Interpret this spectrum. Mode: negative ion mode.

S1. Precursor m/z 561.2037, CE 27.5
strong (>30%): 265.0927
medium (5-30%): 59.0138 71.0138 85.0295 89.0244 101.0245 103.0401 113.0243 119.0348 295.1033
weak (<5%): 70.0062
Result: Fragment formulas: 295.1033 C11H19O9-, 265.0927 C10H17O8-, 59.0138 C2H3O2-. Ion formula probably C21H37O17-.

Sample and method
Source given for the study: Melia azedarach
Instrument: Q Exactive
Study: Reference metabolome of Melia azedarach, several tissues, redundant spectra removed
